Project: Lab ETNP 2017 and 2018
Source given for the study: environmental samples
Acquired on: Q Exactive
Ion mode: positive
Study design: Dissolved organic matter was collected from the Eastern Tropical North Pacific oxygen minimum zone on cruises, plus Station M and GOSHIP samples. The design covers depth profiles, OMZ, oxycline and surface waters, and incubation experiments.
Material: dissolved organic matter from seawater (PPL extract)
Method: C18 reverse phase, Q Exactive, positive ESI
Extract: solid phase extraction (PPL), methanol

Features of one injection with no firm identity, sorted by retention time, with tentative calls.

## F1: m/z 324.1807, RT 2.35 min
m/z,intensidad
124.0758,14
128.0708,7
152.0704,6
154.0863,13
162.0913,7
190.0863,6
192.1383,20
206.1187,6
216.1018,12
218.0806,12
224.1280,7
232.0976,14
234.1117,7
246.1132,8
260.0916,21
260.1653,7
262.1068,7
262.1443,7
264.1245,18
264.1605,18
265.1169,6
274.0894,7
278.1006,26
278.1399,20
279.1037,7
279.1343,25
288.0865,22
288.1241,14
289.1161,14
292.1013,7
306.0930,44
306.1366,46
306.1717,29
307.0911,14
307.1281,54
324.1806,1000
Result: Ion formula C17H26NO5+; adduct and structure open. Another ion of the same compound would help confirm this.

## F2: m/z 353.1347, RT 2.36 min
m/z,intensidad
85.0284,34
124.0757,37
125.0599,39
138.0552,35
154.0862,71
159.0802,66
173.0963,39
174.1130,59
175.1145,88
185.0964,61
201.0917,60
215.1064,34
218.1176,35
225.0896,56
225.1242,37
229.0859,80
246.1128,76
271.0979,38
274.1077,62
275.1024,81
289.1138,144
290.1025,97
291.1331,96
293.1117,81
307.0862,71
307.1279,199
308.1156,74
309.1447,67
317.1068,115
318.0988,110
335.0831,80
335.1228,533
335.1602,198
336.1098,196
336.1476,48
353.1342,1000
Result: Best ion formula, uncertain: C16H21N2O7+. (p = 0.60).
Fragment ions: 85.0284: C4H5O2+; 124.0757: C7H10NO+; 125.0599: C7H9O2+; 138.0552: C7H8NO2+; 154.0862: C8H12NO2+; 159.0802: C11H11O+; 173.0963: C12H13O+; 174.1130: C8H16NO3+; 185.0964: C13H13O+; 201.0917: C13H13O2+; 215.1064: C14H15O2+; 218.1176: C13H16NO2+; 225.1242: C11H17N2O3+; 229.0859: C14H13O3+; 246.1128: C14H16NO3+; 274.1077: C15H16NO4+; 275.1024: C14H15N2O4+; 290.1025: C15H16NO5+; 291.1331: C15H19N2O4+; 307.1279: C15H19N2O5+; 309.1447: C15H21N2O5+; 335.1228: C16H19N2O6+; 353.1342: precursor

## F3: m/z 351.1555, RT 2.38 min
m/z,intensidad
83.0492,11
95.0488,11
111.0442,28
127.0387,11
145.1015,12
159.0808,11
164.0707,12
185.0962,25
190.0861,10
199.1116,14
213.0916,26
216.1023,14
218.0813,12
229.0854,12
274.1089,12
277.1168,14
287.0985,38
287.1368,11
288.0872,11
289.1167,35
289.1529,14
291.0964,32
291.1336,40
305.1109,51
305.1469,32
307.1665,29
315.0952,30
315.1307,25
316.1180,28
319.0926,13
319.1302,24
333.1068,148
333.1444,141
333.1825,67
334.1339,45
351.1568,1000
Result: Best ion formula, uncertain: C17H23N2O6+.

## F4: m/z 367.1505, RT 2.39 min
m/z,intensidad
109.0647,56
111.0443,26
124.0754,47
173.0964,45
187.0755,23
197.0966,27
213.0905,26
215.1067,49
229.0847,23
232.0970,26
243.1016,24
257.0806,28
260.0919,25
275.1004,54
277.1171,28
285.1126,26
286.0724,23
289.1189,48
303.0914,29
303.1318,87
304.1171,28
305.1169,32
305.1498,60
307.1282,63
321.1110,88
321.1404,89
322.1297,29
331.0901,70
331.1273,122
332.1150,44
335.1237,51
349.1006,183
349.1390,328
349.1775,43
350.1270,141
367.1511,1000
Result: Best ion formula, uncertain: C17H23N2O7+. A better scan would help confirm this. (p = 0.77).
Fragment ions: 109.0647: C7H9O+; 111.0443: C6H7O2+; 124.0754: C7H10NO+; 173.0964: C12H13O+; 187.0755: C12H11O2+; 197.0966: C14H13O+; 213.0905: C14H13O2+; 215.1067: C14H15O2+; 232.0970: C13H14NO3+; 243.1016: C15H15O3+; 257.0806: C15H13O4+; 260.0919: C14H14NO4+; 275.1004: C11H17NO7+•; 289.1189: C15H17N2O4+; 303.1318: C13H21NO7+•; 304.1171: C16H18NO5+; 305.1498: C16H21N2O4+; 307.1282: C15H19N2O5+; 322.1297: C16H20NO6+; 335.1237: C16H19N2O6+; 349.1390: C17H21N2O6+; 367.1511: precursor

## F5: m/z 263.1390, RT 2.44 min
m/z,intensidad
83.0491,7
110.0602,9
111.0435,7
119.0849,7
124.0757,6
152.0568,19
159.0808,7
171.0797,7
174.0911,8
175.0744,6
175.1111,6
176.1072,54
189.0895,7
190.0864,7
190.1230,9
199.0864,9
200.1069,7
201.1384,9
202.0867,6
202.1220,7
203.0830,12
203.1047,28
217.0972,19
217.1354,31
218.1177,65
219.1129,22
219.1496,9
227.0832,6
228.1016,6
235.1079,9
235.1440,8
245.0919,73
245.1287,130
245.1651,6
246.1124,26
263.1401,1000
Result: Best ion formula, uncertain: C14H19N2O3+. (p = 0.61).
Fragment ions: 83.0491: C5H7O+; 110.0602: C6H8NO+; 111.0435: C6H7O2+; 119.0849: C9H11+; 124.0757: C7H10NO+; 159.0808: C11H11O+; 171.0797: C12H11O+; 174.0911: C11H12NO+; 175.0744: C11H11O2+; 175.1111: C12H15O+; 176.1072: C11H14NO+; 190.0864: C11H12NO2+; 190.1230: C12H16NO+; 199.0864: C12H11N2O+; 200.1069: C13H14NO+; 201.1384: C13H17N2+; 202.0867: C12H12NO2+; 202.1220: C13H16NO+; 217.0972: C12H13N2O2+; 218.1177: C13H16NO2+; 219.1129: C12H15N2O2+; 219.1496: C13H19N2O+; 228.1016: C14H14NO2+; 235.1079: C12H15N2O3+; 235.1440: C13H19N2O2+; 245.1287: C14H17N2O2+; 246.1124: C14H16NO3+; 263.1401: precursor

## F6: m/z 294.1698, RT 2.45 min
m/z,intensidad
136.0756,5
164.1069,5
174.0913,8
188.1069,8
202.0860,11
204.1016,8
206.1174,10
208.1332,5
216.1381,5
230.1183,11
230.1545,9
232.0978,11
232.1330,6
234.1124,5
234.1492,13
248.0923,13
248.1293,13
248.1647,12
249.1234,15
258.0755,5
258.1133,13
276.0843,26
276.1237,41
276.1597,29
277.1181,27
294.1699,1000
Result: Best ion formula, uncertain: C16H24NO4+. (p = 0.66).
Fragment ions: 136.0756: C8H10NO+; 164.1069: C10H14NO+; 174.0913: C11H12NO+; 188.1069: C12H14NO+; 204.1016: C12H14NO2+; 206.1174: C12H16NO2+; 208.1332: C12H18NO2+; 216.1381: C14H18NO+; 230.1183: C14H16NO2+; 230.1545: C15H20NO+; 232.0978: C13H14NO3+; 232.1330: C14H18NO2+; 234.1124: C13H16NO3+; 234.1492: C14H20NO2+; 248.1293: C14H18NO3+; 248.1647: C15H22NO2+; 276.1597: C16H22NO3+; 294.1699: precursor

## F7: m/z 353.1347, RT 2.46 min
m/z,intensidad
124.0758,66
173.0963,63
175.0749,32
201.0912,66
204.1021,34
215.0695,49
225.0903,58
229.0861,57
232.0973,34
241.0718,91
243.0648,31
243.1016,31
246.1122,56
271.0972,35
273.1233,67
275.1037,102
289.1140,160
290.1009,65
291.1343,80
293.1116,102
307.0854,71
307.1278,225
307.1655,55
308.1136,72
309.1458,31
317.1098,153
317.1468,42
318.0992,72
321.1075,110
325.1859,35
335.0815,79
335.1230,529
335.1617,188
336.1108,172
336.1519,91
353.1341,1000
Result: Best ion formula, uncertain: C16H21N2O7+. (p = 0.60).
Fragment ions: 124.0758: C7H10NO+; 173.0963: C12H13O+; 175.0749: C11H11O2+; 201.0912: C13H13O2+; 204.1021: C12H14NO2+; 215.0695: C13H11O3+; 225.0903: C15H13O2+; 229.0861: C14H13O3+; 232.0973: C13H14NO3+; 243.0648: C14H11O4+; 243.1016: C15H15O3+; 246.1122: C14H16NO3+; 273.1233: C15H17N2O3+; 275.1037: C14H15N2O4+; 291.1343: C15H19N2O4+; 307.1278: C15H19N2O5+; 308.1136: C15H18NO6+; 309.1458: C15H21N2O5+; 321.1075: C15H17N2O6+; 335.1230: C16H19N2O6+; 353.1341: precursor

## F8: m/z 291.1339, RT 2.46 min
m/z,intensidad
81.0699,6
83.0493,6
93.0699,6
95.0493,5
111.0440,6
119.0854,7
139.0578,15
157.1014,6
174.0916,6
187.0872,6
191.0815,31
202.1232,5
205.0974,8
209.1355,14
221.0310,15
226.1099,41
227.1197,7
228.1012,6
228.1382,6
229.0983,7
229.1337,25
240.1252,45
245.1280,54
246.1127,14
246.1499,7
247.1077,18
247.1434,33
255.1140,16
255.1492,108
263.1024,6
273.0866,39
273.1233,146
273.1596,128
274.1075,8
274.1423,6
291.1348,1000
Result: Best ion formula, uncertain: C15H19N2O4+.

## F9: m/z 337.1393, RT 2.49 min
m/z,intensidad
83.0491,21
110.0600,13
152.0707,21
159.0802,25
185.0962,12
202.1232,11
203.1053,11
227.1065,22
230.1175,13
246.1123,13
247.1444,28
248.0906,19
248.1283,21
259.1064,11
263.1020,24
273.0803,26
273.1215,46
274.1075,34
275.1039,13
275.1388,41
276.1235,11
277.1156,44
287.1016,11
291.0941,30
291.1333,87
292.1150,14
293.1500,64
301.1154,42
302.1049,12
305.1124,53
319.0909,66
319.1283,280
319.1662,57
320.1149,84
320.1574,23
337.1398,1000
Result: Best ion formula, uncertain: C16H21N2O6+. (p = 0.85).
Fragment ions: 83.0491: C5H7O+; 110.0600: C6H8NO+; 152.0707: C8H10NO2+; 159.0802: C11H11O+; 185.0962: C13H13O+; 202.1232: C13H16NO+; 227.1065: C15H15O2+; 230.1175: C14H16NO2+; 246.1123: C14H16NO3+; 247.1444: C14H19N2O2+; 248.1283: C14H18NO3+; 263.1020: C13H15N2O4+; 273.1215: C12H19NO6+•; 274.1075: C15H16NO4+; 275.1039: C14H15N2O4+; 275.1388: C15H19N2O3+; 276.1235: C15H18NO4+; 291.1333: C15H19N2O4+; 293.1500: C15H21N2O4+; 305.1124: C15H17N2O5+; 319.1283: C16H19N2O5+; 337.1398: precursor

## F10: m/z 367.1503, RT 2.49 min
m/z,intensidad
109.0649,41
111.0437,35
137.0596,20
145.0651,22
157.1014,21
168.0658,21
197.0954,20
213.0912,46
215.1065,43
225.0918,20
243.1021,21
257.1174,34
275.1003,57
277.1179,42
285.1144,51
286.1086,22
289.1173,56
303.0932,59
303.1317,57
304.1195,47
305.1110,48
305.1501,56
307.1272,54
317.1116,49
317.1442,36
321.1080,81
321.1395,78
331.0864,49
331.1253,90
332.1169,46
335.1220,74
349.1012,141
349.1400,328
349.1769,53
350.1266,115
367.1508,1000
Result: Best ion formula, uncertain: C17H23N2O7+. Another ion of the same compound would help confirm this.

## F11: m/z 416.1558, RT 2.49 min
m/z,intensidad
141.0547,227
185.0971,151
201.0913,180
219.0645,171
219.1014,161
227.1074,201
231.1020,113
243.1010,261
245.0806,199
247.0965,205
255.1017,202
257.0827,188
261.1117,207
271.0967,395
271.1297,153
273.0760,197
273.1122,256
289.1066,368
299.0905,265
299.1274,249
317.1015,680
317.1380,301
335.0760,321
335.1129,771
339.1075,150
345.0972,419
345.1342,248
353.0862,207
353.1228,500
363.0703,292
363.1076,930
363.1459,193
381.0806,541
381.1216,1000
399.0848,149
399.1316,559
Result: C18H26NO10+; most likely C18H22O10 as [M+NH4]+. No structure assigned. (p = 0.97).
Fragment ions: 141.0547: C7H9O3+; 185.0971: C13H13O+; 201.0913: C13H13O2+; 219.0645: C12H11O4+; 219.1014: C13H15O3+; 227.1074: C15H15O2+; 231.1020: C14H15O3+; 243.1010: C15H15O3+; 247.0965: C14H15O4+; 255.1017: C16H15O3+; 261.1117: C15H17O4+; 271.0967: C16H15O4+; 273.0760: C15H13O5+; 273.1122: C16H17O4+; 289.1066: C16H17O5+; 299.0905: C17H15O5+; 317.1015: C17H17O6+; 335.0760: C16H15O8+; 335.1129: C17H19O7+; 339.1075: C16H19O8+; 345.0972: C18H17O7+; 353.0862: C16H17O9+; 353.1228: C17H21O8+; 363.1076: C18H19O8+

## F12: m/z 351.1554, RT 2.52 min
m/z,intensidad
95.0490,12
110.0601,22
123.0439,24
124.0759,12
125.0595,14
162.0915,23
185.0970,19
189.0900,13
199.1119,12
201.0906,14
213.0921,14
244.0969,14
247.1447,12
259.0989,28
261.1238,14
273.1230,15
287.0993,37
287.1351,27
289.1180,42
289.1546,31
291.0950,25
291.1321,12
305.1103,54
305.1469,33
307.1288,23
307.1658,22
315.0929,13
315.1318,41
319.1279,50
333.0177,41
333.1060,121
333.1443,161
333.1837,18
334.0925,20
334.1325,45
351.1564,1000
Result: Best ion formula, uncertain: C17H23N2O6+.

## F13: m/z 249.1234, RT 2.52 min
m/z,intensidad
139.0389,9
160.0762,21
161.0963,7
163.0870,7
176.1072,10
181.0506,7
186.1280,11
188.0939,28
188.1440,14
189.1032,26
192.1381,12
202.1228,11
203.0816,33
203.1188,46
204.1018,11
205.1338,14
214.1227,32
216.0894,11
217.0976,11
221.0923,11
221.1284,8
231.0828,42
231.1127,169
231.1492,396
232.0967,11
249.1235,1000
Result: Ion formula C13H17N2O3+; adduct and structure open.

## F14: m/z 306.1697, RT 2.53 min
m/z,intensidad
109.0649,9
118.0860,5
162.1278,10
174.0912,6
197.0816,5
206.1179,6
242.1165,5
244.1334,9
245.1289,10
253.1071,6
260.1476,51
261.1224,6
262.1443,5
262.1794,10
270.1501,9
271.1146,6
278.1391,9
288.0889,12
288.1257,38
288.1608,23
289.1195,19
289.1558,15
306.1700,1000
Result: Ion formula C17H24NO4+; adduct and structure open. A better scan would help confirm this.

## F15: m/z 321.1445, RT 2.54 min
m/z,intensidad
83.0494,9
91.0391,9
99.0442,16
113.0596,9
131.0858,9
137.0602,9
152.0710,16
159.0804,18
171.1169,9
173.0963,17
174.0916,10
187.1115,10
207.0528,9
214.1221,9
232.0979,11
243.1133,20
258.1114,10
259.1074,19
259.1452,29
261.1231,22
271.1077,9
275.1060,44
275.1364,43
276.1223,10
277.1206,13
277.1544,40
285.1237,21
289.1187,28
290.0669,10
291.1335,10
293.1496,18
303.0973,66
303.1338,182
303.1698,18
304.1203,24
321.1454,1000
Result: Ion formula C16H21N2O5+; adduct and structure open. A better scan would help confirm this. (p = 0.94).
Fragment ions: 83.0494: C5H7O+; 91.0391: C3H7O3+; 99.0442: C5H7O2+; 113.0596: C6H9O2+; 131.0858: C10H11+; 137.0602: C8H9O2+; 152.0710: C8H10NO2+; 159.0804: C11H11O+; 171.1169: C13H15+; 173.0963: C12H13O+; 174.0916: C11H12NO+; 187.1115: C13H15O+; 214.1221: C14H16NO+; 232.0979: C13H14NO3+; 243.1133: C14H15N2O2+; 258.1114: C15H16NO3+; 259.1074: C14H15N2O3+; 259.1452: C15H19N2O2+; 261.1231: C14H17N2O3+; 271.1077: C15H15N2O3+; 276.1223: C15H18NO4+; 277.1544: C15H21N2O3+; 285.1237: C16H17N2O3+; 289.1187: C15H17N2O4+; 291.1335: C15H19N2O4+; 293.1496: C15H21N2O4+; 303.1338: C16H19N2O4+; 321.1454: precursor
